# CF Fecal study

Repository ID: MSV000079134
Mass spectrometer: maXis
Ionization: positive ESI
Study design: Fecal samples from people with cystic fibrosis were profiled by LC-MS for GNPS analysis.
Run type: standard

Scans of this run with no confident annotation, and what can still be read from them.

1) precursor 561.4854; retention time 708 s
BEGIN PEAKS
561.4855:1000 <C34H66NaO4+ (precursor)>
265.2526:343 <C18H33O+>
247.2389:173
559.3782:119
283.2643:102 <C18H35O2+>
135.1160:75 <C10H15+>
529.4962:74
109.1019:72 <C8H13+>
559.5636:62
111.0792:57
END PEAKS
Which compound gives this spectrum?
Tentative composition C34H66NaO4+.

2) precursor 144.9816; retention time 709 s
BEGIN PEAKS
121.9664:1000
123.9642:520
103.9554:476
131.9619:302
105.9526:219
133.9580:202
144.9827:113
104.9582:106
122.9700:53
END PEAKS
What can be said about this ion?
Likely inorganic or metal-containing ion.

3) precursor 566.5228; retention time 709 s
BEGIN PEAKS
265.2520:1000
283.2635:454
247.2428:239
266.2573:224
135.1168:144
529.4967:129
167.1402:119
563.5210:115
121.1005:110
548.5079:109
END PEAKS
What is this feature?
Tentative composition C36H69O4+. What was isolated is the M+1 isotope of that ion.

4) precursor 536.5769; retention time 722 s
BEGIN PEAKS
536.5769:1000 <C36H74NO+ (precursor)>
284.2945:175 <C18H38NO+>
285.2978:46
282.2823:20
270.3161:18 <C18H40N+>
340.3581:13 <C22H46NO+>
533.4535:12
354.3767:10
265.2465:9
518.4908:9
END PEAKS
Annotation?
[M+H]+ of C36H73NO; a weak lead is N-octadecyloctadecanamide, CCCCCCCCCCCCCCCCCCNC(=O)CCCCCCCCCCCCCCCCC or something close to it. This scan alone may not settle the call.
Candidates for C36H73NO [M+H]+, with the chance of each: N-octadecyloctadecanamide, CCCCCCCCCCCCCCCCCCNC(=O)CCCCCCCCCCCCCCCCC: 0.31 | 16-methyl-N-(16-methylheptadecyl)heptadecanamide, CC(C)CCCCCCCCCCCCCCCNC(=O)CCCCCCCCCCCCCCC(C)C: 0.05 | none of these: 0.64

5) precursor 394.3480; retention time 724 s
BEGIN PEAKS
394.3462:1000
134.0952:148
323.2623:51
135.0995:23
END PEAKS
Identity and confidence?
Ion formula C28H44N+; adduct and structure open. This scan alone may not settle the call.

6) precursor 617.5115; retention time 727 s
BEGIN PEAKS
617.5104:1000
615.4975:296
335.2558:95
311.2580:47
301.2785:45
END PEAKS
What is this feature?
Tentative composition C37H70NaO5+.

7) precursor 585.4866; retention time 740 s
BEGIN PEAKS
585.4847:1000 <C36H66NaO4+ (precursor)>
283.2615:27 <C18H35O2+>
265.2487:18 <C16H34NaO+>
121.1041:17
525.3422:16
END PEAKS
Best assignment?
Tentative composition C36H66NaO4+. Another ion of the same compound would help confirm this.

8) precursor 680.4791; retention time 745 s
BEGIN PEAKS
663.4526:1000 <C42H64O4P+>
495.2657:618 <C30H40O4P+>
439.2053:365 <C26H32O4P+>
664.4573:337
496.2690:292
551.3292:254 <C34H48O4P+>
607.3868:95 <C38H56O4P+>
552.3304:92
537.4908:81
383.1419:79 <C22H24O4P+>
END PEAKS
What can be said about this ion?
[M+NH4]+ of C42H63O4P, probably Tris(2,4-di-tert-butylphenyl)phosphate, CC(C)(C)c1ccc(OP(=O)(Oc2ccc(C(C)(C)C)cc2C(C)(C)C)Oc2ccc(C(C)(C)C)cc2C(C)(C)C)c(C(C)(C)C)c1. Class: Organic phosphoric acids and derivatives.
Candidates for C42H63O4P [M+NH4]+, with the chance of each: Tris(2,4-di-tert-butylphenyl)phosphate, CC(C)(C)c1ccc(OP(=O)(Oc2ccc(C(C)(C)C)cc2C(C)(C)C)Oc2ccc(C(C)(C)C)cc2C(C)(C)C)c(C(C)(C)C)c1: 0.84 | none of these: 0.16
